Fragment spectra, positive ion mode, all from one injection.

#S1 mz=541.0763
20-100%	480.0468 495.0703 [C28H15O9+] 523.0652 [C29H15O10+] 541.0759 [precursor]
5-20%	464.0516 497.0860 [C28H17O9+] 524.0681
0-5%	107.0491 131.0855 159.1167 191.0700 217.0858 349.0338 436.0567 449.0247 452.0511 465.0618 467.0759 [C27H15O8+] 479.0747 481.0499 481.2026 482.0625 496.0738 498.0894 508.0417
Call: Likely formula C29H16O11 ([M+H]+, ion C29H17O11+). Retention time: 323 s.

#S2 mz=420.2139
20-100%	192.0265 [C7H7NNaO4+] 420.2140 [precursor]
5-20%	74.0964 [C4H12N+] 269.1873 [C17H26NaO+] 402.2023 [C24H29NNaO3+]
0-5%	69.0700 81.0698 [C6H9+] 93.0700 95.0854 [C7H11+] 97.0648 99.0804 [C6H11O+] 107.0856 [C8H11+] 109.0646 109.1011 [C8H13+] 119.0854 120.0655 121.1010 123.1164 [C9H15+] 193.0303 237.1273 [C17H17O+] 265.1586 273.0758 301.1805 360.2501 383.1802 401.1934 403.2060 403.2607
Call: Likely formula C24H31NO4 ([M+Na]+, ion C24H31NNaO4+). Retention time: 324 s.

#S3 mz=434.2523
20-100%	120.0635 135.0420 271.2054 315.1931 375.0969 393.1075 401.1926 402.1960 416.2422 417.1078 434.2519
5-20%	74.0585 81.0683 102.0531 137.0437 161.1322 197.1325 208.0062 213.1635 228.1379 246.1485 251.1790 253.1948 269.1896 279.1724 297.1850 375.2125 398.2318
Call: Tentative composition C24H36NO6+. A better scan would help confirm this. Retention time: 324 s.

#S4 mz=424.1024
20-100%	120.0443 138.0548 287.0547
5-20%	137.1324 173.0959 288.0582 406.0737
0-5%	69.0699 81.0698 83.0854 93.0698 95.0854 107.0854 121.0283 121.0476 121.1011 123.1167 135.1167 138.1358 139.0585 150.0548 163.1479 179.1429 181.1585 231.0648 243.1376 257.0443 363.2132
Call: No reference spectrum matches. Formula candidates: C14H22N3O10S+ (89% of fragment height). By mass alone: 138.0548 C7H8NO2+, 137.1324 C10H17+. Retention time: 325 s.

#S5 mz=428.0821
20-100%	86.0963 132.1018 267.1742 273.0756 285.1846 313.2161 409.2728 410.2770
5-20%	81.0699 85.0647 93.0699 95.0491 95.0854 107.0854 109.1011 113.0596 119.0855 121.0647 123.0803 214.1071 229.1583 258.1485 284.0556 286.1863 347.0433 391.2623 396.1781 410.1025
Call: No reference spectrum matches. No formula scored well. By mass alone: 132.1018 C6H14NO2+, 123.0803 C8H11O+, 121.0647 C8H9O+, 119.0855 C9H11+, 113.0596 C6H9O2+, 109.1011 C8H13+, 107.0854 C8H11+, 95.0854 C7H11+, 95.0491 C6H7O+, 93.0699 C7H9+, 86.0963 C5H12N+, 85.0647 C5H9O+, 81.0699 C6H9+. Often a marker: 86.0963 (leucine or isoleucine immonium); isomers are possible. Retention time: 325 s.

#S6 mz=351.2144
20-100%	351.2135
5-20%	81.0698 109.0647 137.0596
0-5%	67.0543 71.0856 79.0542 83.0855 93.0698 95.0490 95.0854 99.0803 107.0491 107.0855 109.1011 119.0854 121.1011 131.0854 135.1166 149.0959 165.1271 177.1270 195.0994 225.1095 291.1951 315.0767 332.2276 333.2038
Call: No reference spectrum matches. Formula candidates: C18H32NaO5+ (91% of fragment height). Neutral losses: H2O to 333.2038. By mass alone: 165.1271 C11H17O+, 149.0959 C10H13O+, 137.0596 C8H9O2+, 135.1166 C10H15+, 131.0854 C10H11+, 119.0854 C9H11+, 109.1011 C8H13+, 109.0647 C7H9O+, 107.0855 C8H11+, 107.0491 C7H7O+, 99.0803 C6H11O+, 95.0854 C7H11+, 95.0490 C6H7O+, 93.0698 C7H9+, 83.0855 C6H11+, 81.0698 C6H9+, 79.0542 C6H7+, 71.0856 C5H11+, 67.0543 C5H7+. Retention time: 326 s.

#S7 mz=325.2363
20-100%	67.0543 [C5H7+] 81.0698 [C6H9+] 93.0698 [C7H9+] 95.0854 [C7H11+] 96.0887 109.0647 [C7H9O+] 113.0959 [C7H13O+] 137.0596 [C8H9O2+] 137.1323 [C10H17+] 147.1167 [C11H15+] 153.0908 [C9H13O2+] 185.1171 [C10H17O3+] 201.1478 [C11H21O3+] 209.1169 [C12H17O3+] 275.2001 [C18H27O2+] 293.2107 [C18H29O3+] 311.0783
5-20%	57.0337 [C3H5O+] 62.0602 71.0491 [C4H7O+] 83.0854 [C6H11+] 95.0490 [C6H7O+] 107.0854 [C8H11+] 119.0854 [C9H11+] 121.1011 142.1589 147.0802 [C10H11O+] 191.1064
Call: Likely formula C19H32O4 ([M+H]+, ion C19H33O4+). Retention time: 326 s.

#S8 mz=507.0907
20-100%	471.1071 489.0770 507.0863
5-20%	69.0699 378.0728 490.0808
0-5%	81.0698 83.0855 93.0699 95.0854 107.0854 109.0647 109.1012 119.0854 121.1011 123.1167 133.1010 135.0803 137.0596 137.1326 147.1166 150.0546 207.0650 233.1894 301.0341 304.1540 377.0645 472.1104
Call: Tentative composition C26H19O11+. Retention time: 326 s.

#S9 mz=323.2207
20-100%	95.0854 [C7H11+] 109.0647 [C7H9O+] 113.0960 [C7H13O+] 137.0596 [C8H9O2+] 217.1221 218.1255
5-20%	57.0337 [C3H5O+] 62.0602 67.0543 [C5H7+] 69.0699 [C5H9+] 71.0491 [C4H7O+] 79.0542 [C6H7+] 81.0698 [C6H9+] 93.0698 [C7H9+] 107.0855 [C8H11+] 119.0855 [C9H11+] 121.1011 135.1167 [C10H15+] 147.0439 [C9H7O2+] 147.0803 [C10H11O+] 163.1115 [C11H15O+] 165.0909 [C10H13O2+] 197.1170 [C11H17O3+] 273.1848 [C18H25O2+] 291.1953 [C18H27O3+] 323.2209 [precursor]
0-5%	145.1011 [C11H13+] 255.1739 [C18H23O+]
Call: Tentative composition C19H31O4+. A better scan would help confirm this. Retention time: 326 s.

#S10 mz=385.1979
20-100%	245.1509 [C14H22NaO2+] 385.1978 [precursor]
5-20%	163.0363 [C7H8NaO3+]
0-5%	81.0698 95.0855 150.0547 164.0397 244.1389 246.1544
Call: Likely formula C21H30O5 ([M+Na]+, ion C21H30NaO5+). Retention time: 327 s.
Possible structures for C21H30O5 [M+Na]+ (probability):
Talarolutin A, CC1CC(=O)C2=C(O1)OC1(C)CCC3C(C)(C)C(O)CC(=O)C3(C)C1C2: 6%
CC1CC(=O)C2=C(O1)OC1(C)CCC3(O)C(C)(C)CCC(=O)C3(C)C1C2: 4%
none of these: 90%

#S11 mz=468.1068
20-100%	289.0491 303.0647 [C19H11O4+] 331.0595 [C20H11O5+] 432.0858 [C27H14NO5+]
5-20%	148.0391 [C8H6NO2+] 218.0809 263.0700 [C17H11O3+] 388.0960 [C26H14NO3+] 404.0909 [C26H14NO4+] 433.0897 450.0978 [C27H16NO6+]
0-5%	120.0443 132.0442 134.0598 160.0390 162.0548 [C9H8NO2+] 164.1068 178.0494 180.0653 233.0592 273.0756 290.0526 304.0680 332.0633 405.0951 406.1061 414.0751 468.1059 [precursor]
Call: Likely formula C27H17NO7 ([M+H]+, ion C27H18NO7+). Retention time: 327 s.

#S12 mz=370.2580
20-100%	100.1120 [C6H14N+] 163.0363 229.1561 230.1594 292.2267 [C18H30NO2+] 293.2092 370.2578 [precursor]
5-20%	60.0445 [C2H6NO+] 67.0543 [C5H7+] 81.0698 [C6H9+] 95.0854 [C7H11+] 107.0854 [C8H11+] 109.1011 [C8H13+] 121.1010 125.0960 [C8H13O+] 134.0447 [C4H8NO4+] 139.1116 [C9H15O+] 142.1225 [C8H16NO+] 151.1115 [C10H15O+] 186.1851 [C11H24NO+] 210.1121 [C11H16NO3+] 264.2317 [C17H30NO+] 275.1997 [C18H27O2+] 310.2371 [C18H32NO3+] 334.2375 [C20H32NO3+]
0-5%	93.0697 [C7H9+] 173.1327 [C13H17+] 227.1791 [C17H23+]
Call: Tentative composition C20H36NO5+. Retention time: 327 s.

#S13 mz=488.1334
20-100%	291.0649 [C18H11O4+] 434.1014 [C27H16NO5+]
5-20%	148.0392 [C8H6NO2+] 160.0392 [C9H6NO2+] 178.0498 [C9H8NO3+] 265.0858 [C17H13O3+] 286.1437 290.0528 292.0682 304.1540 305.0799 [C19H13O4+] 406.1068 [C26H16NO4+] 429.0965 [C25H17O7+]
0-5%	69.0699 95.0854 120.0444 132.0443 [C8H6NO+] 150.0549 [C8H8NO2+] 162.0548 176.0704 [C10H10NO2+] 180.0654 [C9H10NO3+] 263.0706 289.0492 304.0689 416.0907 433.0892 435.1048 443.1296
Call: Tentative composition C27H22NO8+. A better scan would help confirm this. Retention time: 327 s.

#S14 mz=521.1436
20-100%	217.0493 [C12H9O4+] 232.0729 [C13H12O4+•] 233.0805 [C13H13O4+] 503.1345 [C28H23O9+]
5-20%	151.0387 [C8H7O3+] 190.0623 [C11H10O3+•] 191.0700 [C11H11O3+] 234.0843 272.0677 [C15H12O5+•] 461.1227 [C26H21O8+]
0-5%	161.0596 203.0700 218.0527 219.0654 231.0650 243.0651 247.0598 255.0647 271.0593 273.0733 311.0918 315.0500 351.1205 443.1132 462.1268 485.1295 504.1399 521.1461 [precursor]
Call: Likely formula C28H24O10 ([M+H]+, ion C28H25O10+). Retention time: 328 s.

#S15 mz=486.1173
20-100%	263.0701 [C17H11O3+] 289.0492 302.1382 303.0647 [C19H11O4+] 305.0439 404.0910 [C26H14NO4+] 432.0859 [C27H14NO5+] 450.0965 [C27H16NO6+]
5-20%	120.0443 [C7H6NO+] 132.0443 [C8H6NO+] 134.0598 [C8H8NO+] 146.0600 [C9H8NO+] 148.0391 [C8H6NO2+] 150.0548 [C8H8NO2+] 162.0548 [C9H8NO2+] 180.0653 [C9H10NO3+] 275.0698 [C18H11O3+] 284.1277 290.0525 298.1411 331.0595 [C20H11O5+] 349.1979 422.1012 [C26H16NO5+] 433.0908 445.2945 449.2676 467.2794 468.1081 [C27H18NO7+]
Call: Likely formula C27H19NO8 ([M+H]+, ion C27H20NO8+). Retention time: 328 s.

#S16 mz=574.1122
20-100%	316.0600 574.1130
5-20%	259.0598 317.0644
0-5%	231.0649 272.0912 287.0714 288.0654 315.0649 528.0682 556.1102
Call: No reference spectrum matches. Formula candidates: C33H20NO9+ (84% of fragment height). Retention time: 328 s.

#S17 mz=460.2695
20-100%	81.0699 [C6H9+] 95.0854 [C7H11+] 132.0443 [C8H6NO+] 139.0752 [C8H11O2+] 150.0548 [C8H8NO2+] 258.1486 [C16H20NO2+] 262.2527 [C18H32N+] 280.2632 [C18H34NO+] 388.2266 [C26H30NO2+] 406.2374 [C26H32NO3+] 420.2140 424.2484 [C26H34NO4+] 442.2589 [C26H36NO5+] 443.2719 460.2687 [precursor]
5-20%	67.0543 [C5H7+] 69.0699 [C5H9+] 83.0854 [C6H11+] 85.0647 [C5H9O+] 93.0698 [C7H9+] 107.0856 [C8H11+] 109.1012 [C8H13+] 137.0597 [C8H9O2+] 151.0583 240.1380 [C16H18NO+] 407.2470 425.2585 443.0859
Call: Tentative composition C26H38NO6+. Retention time: 329 s.
Possible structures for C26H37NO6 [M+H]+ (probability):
Militarinone A, CCC(C)CC(C)C=C(C)C=CC=CC(=O)c1c(O)c(C2(O)CCC(O)CC2)cn(O)c1=O: 10%
none of these: 90%

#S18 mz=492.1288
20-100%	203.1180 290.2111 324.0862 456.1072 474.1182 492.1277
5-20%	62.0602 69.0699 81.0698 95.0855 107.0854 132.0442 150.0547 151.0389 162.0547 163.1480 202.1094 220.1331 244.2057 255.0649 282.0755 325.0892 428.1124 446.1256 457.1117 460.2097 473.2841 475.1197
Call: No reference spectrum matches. No formula scored well. Neutral losses: H2O to 474.1182, 2 H2O to 456.1072. By mass alone: 163.1480 C12H19+, 107.0854 C8H11+, 95.0855 C7H11+, 81.0698 C6H9+, 69.0699 C5H9+, 62.0602 C2H8NO+. Retention time: 329 s.

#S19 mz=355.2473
20-100%	67.0543 [C5H7+] 69.0699 [C5H9+] 81.0698 [C6H9+] 83.0854 [C6H11+] 93.0698 [C7H9+] 95.0854 [C7H11+] 107.0854 [C8H11+] 109.0647 [C7H9O+] 109.1011 [C8H13+] 121.1010 137.0596 [C8H9O2+] 149.1323 [C11H17+] 167.1428 [C11H19O+] 241.1947 [C18H25+] 259.2054 [C18H27O+] 277.2158 [C18H29O2+] 295.2263 [C18H31O3+] 355.2447 [precursor]
5-20%	62.0602 97.0647 [C6H9O+] 111.0803 [C7H11O+] 123.1166 [C9H15+] 133.1011 [C10H13+] 135.1167 [C10H15+] 147.1166 [C11H15+] 165.0909 [C10H13O2+] 278.2196 336.2531
Call: Likely formula C20H34O5 ([M+H]+, ion C20H35O5+). Retention time: 330 s.

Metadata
Species: Alternaria
Acquired on: Q Exactive
Run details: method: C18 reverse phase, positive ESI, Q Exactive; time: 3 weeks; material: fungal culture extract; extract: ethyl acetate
Project: Chemical and Genetic Fungal Diversity
